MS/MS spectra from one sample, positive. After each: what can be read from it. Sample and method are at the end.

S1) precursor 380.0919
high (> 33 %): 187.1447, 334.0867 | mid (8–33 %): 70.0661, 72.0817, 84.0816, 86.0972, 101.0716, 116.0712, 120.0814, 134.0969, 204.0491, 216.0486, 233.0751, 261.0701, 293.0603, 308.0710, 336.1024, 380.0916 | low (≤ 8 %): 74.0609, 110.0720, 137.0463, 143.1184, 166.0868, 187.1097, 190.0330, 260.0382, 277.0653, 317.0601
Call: Losses from the precursor: CO2 to 336.1024, CH2O2 to 334.0867. By mass alone: 134.0969 C9H12N+, 120.0814 C8H10N+, 116.0712 C5H10NO2+, 110.0720 C5H8N3+, 101.0716 C4H9N2O+, 86.0972 C5H12N+, 84.0816 C5H10N+, 74.0609 C3H8NO+, 72.0817 C4H10N+, 70.0661 C4H8N+. Formula: undetermined. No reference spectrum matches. Elutes at 10.0 min.

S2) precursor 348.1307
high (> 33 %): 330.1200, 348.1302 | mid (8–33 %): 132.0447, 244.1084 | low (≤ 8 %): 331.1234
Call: Losses from the precursor: H2O to 330.1200. Formula: undetermined. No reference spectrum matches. Elutes at 10.0 min.

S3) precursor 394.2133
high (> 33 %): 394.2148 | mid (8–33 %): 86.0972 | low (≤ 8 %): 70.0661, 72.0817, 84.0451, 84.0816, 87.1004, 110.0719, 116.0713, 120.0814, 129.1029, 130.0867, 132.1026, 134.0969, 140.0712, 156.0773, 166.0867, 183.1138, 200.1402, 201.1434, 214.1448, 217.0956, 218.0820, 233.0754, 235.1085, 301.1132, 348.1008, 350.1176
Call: Candidate ion formulas, none certain: C23H28N3O3+ 0.65. The first would be C23H27N3O3 as [M+H]+. If C23H28N3O3+: fragments: 235.1085 C12H15N2O3+, 218.0820 C12H12NO3+, 214.1448 C11H20NO3+, 200.1402 C9H18N3O2+, 183.1138 C9H15N2O2+, 166.0867 C9H12NO2+, 156.0773 C6H10N3O2+, 140.0712 C7H10NO2+, 134.0969 C9H12N+, 132.1026 C6H14NO2+, 130.0867 C6H12NO2+, 129.1029 C6H13N2O+, 120.0814 C8H10N+, 116.0713 C5H10NO2+, 110.0719 C5H8N3+, 86.0972 C5H12N+, 84.0816 C5H10N+, 84.0451 C4H6NO+, 72.0817 C4H10N+, 70.0661 C4H8N+. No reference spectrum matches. Elutes at 10.0 min.

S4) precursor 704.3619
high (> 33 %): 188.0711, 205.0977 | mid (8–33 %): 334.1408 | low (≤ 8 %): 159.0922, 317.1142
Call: By mass alone: 159.0922 C10H11N2+. Candidate ion formulas, none certain: C32H54N3O14+ 0.38. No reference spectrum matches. Elutes at 10.0 min.

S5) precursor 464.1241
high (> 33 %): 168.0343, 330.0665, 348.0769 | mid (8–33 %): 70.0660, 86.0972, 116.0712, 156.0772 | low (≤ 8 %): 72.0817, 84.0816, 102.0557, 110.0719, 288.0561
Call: By mass alone: 156.0772 C6H10N3O2+, 116.0712 C5H10NO2+, 110.0719 C5H8N3+, 102.0557 C4H8NO2+, 86.0972 C5H12N+, 84.0816 C5H10N+, 72.0817 C4H10N+, 70.0660 C4H8N+. Candidate ion formulas, none certain: C19H22N5O7S+ 0.27. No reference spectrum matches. Elutes at 10.0 min.

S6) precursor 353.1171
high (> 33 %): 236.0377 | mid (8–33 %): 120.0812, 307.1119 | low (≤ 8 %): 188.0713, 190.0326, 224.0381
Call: Best ion formula, uncertain: C16H21N2O5S+. Elutes at 10.1 min.

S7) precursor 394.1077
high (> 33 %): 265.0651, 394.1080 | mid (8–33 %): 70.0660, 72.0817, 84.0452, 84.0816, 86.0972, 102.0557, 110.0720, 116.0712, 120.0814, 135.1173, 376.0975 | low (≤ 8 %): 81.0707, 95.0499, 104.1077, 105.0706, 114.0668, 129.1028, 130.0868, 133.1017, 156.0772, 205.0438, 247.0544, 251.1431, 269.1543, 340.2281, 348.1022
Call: Best ion formula, uncertain: C17H20N3O6S+. Elutes at 10.1 min.
Peaks:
  394.1080 = C17H20N3O6S+ (precursor)
  376.0975 = C17H18N3O5S+ (loss of H2O)
  348.1022 = C16H18N3O4S+ (loss of CH2O2)
  265.0651 = C12H13N2O3S+
  247.0544 = C12H11N2O2S+
  205.0438 = C10H9N2OS+
  156.0772 = C6H10N3O2+
  135.1173 = C10H15+
  133.1017 = C10H13+
  130.0868 = C6H12NO2+
  129.1028 = C6H13N2O+
  120.0814 = C8H10N+
  116.0712 = C5H10NO2+
  114.0668 = C4H8N3O+
  110.0720 = C5H8N3+
  105.0706 = C8H9+
  104.1077 = C5H14NO+
  102.0557 = C4H8NO2+
  95.0499 = C6H7O+
  86.0972 = C5H12N+
  84.0816 = C5H10N+
  84.0452 = C4H6NO+
  81.0707 = C6H9+
  72.0817 = C4H10N+
  70.0660 = C4H8N+

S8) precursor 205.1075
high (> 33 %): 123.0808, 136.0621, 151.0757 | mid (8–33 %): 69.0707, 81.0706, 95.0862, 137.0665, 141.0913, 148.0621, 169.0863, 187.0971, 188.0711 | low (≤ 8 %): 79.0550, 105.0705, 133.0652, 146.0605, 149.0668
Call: Ion C9H17O5+, likely [M+H]+ of C9H16O5; structure open. Elutes at 10.1 min.
Peaks:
  187.0971 = C9H15O4+ (loss of H2O)
  169.0863 = C9H13O3+ (loss of 2 H2O)
  151.0757 = C9H11O2+ (loss of 3 H2O)
  141.0913 = C8H13O2+ (loss of CH2O2 + H2O)
  133.0652 = C9H9O+ (loss of H8O4)
  123.0808 = C8H11O+ (loss of CH6O4)
  105.0705 = C8H9+
  95.0862 = C7H11+
  81.0706 = C6H9+
  79.0550 = C6H7+
  69.0707 = C5H9+

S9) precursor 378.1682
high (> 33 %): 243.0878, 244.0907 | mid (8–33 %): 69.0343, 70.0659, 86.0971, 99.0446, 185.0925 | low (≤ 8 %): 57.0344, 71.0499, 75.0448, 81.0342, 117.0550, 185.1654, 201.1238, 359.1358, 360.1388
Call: Tentatively Pro-Asp-Phe, O=C(O)CC(NC(=O)C1CCCN1)C(=O)NC(Cc1ccccc1)C(=O)O or a related isomer (C18H23N3O6, [M+H]+). This scan alone may not settle the call. Elutes at 10.1 min.
Peaks:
  243.0878 = C11H15O6+
  201.1238 = C9H17N2O3+
  185.0925 = C8H13N2O3+
  117.0550 = C5H9O3+
  99.0446 = C5H7O2+
  86.0971 = C5H12N+
  81.0342 = C5H5O+
  75.0448 = C3H7O2+
  71.0499 = C4H7O+
  70.0659 = C4H8N+
  69.0343 = C4H5O+
  57.0344 = C3H5O+
Structure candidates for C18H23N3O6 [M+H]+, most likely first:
  0.66 Pro-Asp-Phe, O=C(O)CC(NC(=O)C1CCCN1)C(=O)NC(Cc1ccccc1)C(=O)O
  0.34 none of these

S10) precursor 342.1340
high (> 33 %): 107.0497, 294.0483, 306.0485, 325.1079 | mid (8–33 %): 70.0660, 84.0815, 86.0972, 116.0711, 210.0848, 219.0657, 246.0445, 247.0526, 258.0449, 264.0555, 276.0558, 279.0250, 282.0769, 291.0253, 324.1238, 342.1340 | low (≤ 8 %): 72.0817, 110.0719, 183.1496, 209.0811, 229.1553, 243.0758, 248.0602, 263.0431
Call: Best ion formula, uncertain: C19H20NO5+. Another ion of the same compound would help confirm this. Much of the strong signal is not assigned to this ion. Elutes at 10.1 min.

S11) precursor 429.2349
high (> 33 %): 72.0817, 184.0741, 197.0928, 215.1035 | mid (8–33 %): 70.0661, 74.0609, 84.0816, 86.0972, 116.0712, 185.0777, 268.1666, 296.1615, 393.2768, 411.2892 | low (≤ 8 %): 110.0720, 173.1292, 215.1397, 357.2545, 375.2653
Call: By mass alone: 116.0712 C5H10NO2+, 86.0972 C5H12N+, 84.0816 C5H10N+, 74.0609 C3H8NO+, 72.0817 C4H10N+, 70.0661 C4H8N+. Formula: undetermined. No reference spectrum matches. Elutes at 10.2 min.

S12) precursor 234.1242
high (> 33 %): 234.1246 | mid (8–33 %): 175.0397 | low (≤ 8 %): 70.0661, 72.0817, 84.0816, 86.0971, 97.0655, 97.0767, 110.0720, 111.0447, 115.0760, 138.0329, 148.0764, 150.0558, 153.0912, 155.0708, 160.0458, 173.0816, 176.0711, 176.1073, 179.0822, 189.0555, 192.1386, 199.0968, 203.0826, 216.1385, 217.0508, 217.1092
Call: By mass alone: 111.0447 C6H7O2+, 110.0720 C5H8N3+, 97.0767 C5H9N2+, 97.0655 C6H9O+, 86.0971 C5H12N+, 84.0816 C5H10N+, 72.0817 C4H10N+, 70.0661 C4H8N+. Formula: undetermined. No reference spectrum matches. Elutes at 10.2 min.

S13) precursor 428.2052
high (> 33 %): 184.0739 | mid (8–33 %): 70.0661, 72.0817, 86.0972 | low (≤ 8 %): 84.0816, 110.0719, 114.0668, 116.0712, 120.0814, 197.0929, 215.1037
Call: Ion C17H35NO9P+, likely [M+H]+ of C17H34NO9P; structure open. Elutes at 10.2 min.
Peaks:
  184.0739 = C5H15NO4P+
  120.0814 = C8H10N+
  116.0712 = C5H10NO2+
  86.0972 = C5H12N+
  84.0816 = C5H10N+
  72.0817 = C4H10N+
  70.0661 = C4H8N+

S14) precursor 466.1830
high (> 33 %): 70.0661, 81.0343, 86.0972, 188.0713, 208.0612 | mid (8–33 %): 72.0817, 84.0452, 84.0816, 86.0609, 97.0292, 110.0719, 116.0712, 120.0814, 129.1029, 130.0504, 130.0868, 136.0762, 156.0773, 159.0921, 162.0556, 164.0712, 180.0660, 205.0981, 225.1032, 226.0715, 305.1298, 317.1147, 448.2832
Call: Ion C21H28N3O9+, likely [M+H]+ of C21H27N3O9; structure open. Elutes at 10.2 min.
Peaks:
  317.1147 = C16H17N2O5+
  305.1298 = C19H17N2O2+
  226.0715 = C10H12NO5+
  225.1032 = C14H13N2O+
  208.0612 = C10H10NO4+
  205.0981 = C11H13N2O2+
  188.0713 = C11H10NO2+
  180.0660 = C9H10NO3+
  164.0712 = C9H10NO2+
  162.0556 = C9H8NO2+
  159.0921 = C10H11N2+
  156.0773 = C6H10N3O2+
  136.0762 = C8H10NO+
  130.0868 = C6H12NO2+
  130.0504 = C5H8NO3+
  129.1029 = C6H13N2O+
  120.0814 = C8H10N+
  116.0712 = C5H10NO2+
  110.0719 = C5H8N3+
  97.0292 = C5H5O2+
  86.0972 = C5H12N+
  86.0609 = C4H8NO+
  84.0816 = C5H10N+
  84.0452 = C4H6NO+
  81.0343 = C5H5O+
  72.0817 = C4H10N+
  70.0661 = C4H8N+

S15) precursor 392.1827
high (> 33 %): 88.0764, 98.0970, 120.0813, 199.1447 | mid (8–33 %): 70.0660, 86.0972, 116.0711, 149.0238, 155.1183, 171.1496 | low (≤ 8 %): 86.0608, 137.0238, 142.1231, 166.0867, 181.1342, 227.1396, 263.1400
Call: Ion C19H26N3O6+, likely [M+H]+ of C19H25N3O6; structure open. This scan alone may not settle the call. Elutes at 10.2 min.
Peaks:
  263.1400 = C14H19N2O3+
  227.1396 = C11H19N2O3+
  199.1447 = C10H19N2O2+
  181.1342 = C10H17N2O+
  171.1496 = C9H19N2O+
  166.0867 = C9H12NO2+
  155.1183 = C8H15N2O+
  149.0238 = C8H5O3+
  142.1231 = C8H16NO+
  137.0238 = C7H5O3+
  120.0813 = C8H10N+
  116.0711 = C5H10NO2+
  98.0970 = C6H12N+
  88.0764 = C4H10NO+
  86.0972 = C5H12N+
  86.0608 = C4H8NO+
  70.0660 = C4H8N+

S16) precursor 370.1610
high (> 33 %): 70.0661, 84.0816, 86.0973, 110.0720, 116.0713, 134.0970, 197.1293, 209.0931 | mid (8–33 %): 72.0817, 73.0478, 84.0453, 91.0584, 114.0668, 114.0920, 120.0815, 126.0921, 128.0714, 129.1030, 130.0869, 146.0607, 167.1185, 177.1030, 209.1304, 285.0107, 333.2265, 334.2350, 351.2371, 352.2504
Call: Best ion formula, uncertain: C16H24N3O7+. Elutes at 10.2 min.
Peaks:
  209.1304 = C11H17N2O2+
  209.0931 = C10H13N2O3+
  197.1293 = C10H17N2O2+
  177.1030 = C10H13N2O+
  167.1185 = C9H15N2O+
  146.0607 = C9H8NO+
  134.0970 = C9H12N+
  130.0869 = C6H12NO2+
  129.1030 = C6H13N2O+
  128.0714 = C6H10NO2+
  126.0921 = C7H12NO+
  120.0815 = C8H10N+
  116.0713 = C5H10NO2+
  114.0920 = C6H12NO+
  114.0668 = C4H8N3O+
  110.0720 = C5H8N3+
  86.0973 = C5H12N+
  84.0816 = C5H10N+
  84.0453 = C4H6NO+
  72.0817 = C4H10N+
  70.0661 = C4H8N+

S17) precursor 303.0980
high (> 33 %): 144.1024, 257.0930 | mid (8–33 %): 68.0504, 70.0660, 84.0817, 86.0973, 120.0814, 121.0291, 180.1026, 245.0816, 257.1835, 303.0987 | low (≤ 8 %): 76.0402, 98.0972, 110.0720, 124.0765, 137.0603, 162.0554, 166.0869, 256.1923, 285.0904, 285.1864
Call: Ion C15H15N2O5+, likely [M+H]+ of C15H14N2O5; structure open. Elutes at 10.2 min.

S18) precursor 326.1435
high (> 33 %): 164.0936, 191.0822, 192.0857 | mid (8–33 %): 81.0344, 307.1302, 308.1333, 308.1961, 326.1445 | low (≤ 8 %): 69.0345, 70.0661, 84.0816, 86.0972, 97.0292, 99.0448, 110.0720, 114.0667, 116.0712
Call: Losses from the precursor: H2O to 308.1333. By mass alone: 116.0712 C5H10NO2+, 110.0720 C5H8N3+, 99.0448 C5H7O2+, 86.0972 C5H12N+, 84.0816 C5H10N+, 81.0344 C5H5O+, 70.0661 C4H8N+, 69.0345 C4H5O+. Formula: undetermined. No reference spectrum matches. Elutes at 10.2 min.

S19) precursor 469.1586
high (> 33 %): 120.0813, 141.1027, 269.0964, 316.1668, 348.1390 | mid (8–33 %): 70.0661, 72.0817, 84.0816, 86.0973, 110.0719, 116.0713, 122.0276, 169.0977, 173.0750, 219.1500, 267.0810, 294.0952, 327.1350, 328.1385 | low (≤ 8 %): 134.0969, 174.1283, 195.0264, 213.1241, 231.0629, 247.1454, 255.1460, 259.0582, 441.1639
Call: Ion C20H29N4O5S2+, likely [M+H]+ of C20H28N4O5S2; structure open. Elutes at 10.2 min.
Peaks:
  441.1639 = C19H29N4O4S2+ (loss of CO)
  348.1390 = C17H22N3O3S+
  327.1350 = C18H19N2O4+
  316.1668 = C17H22N3O3+
  269.0964 = C12H17N2O3S+
  267.0810 = C12H15N2O3S+
  255.1460 = C11H19N4O3+
  247.1454 = C14H19N2O2+
  231.0629 = C9H15N2OS2+
  219.1500 = C13H19N2O+
  213.1241 = C10H17N2O3+
  174.1283 = C12H16N+
  173.0750 = C7H13N2OS+
  169.0977 = C8H13N2O2+
  141.1027 = C7H13N2O+
  134.0969 = C9H12N+
  122.0276 = C3H8NO2S+
  120.0813 = C8H10N+
  116.0713 = C5H10NO2+
  110.0719 = C5H8N3+
  86.0973 = C5H12N+
  84.0816 = C5H10N+
  72.0817 = C4H10N+
  70.0661 = C4H8N+
Structure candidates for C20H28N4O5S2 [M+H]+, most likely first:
  0.13 CC(C)C1NC(=O)C(N)CSSCC(C(=O)O)NC(=O)C(Cc2ccccc2)NC1=O (in silico)
  0.87 none of these

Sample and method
Source given for the study: C57BL/6
Mass spectrometer: Q-Exactive
Preparation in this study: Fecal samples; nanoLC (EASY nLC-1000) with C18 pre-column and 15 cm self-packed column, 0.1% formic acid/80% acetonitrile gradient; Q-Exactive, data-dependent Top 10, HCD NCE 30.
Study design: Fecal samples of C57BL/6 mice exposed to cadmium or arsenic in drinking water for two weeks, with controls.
Method: nanoLC Q-Exactive positive DDA
Dataset: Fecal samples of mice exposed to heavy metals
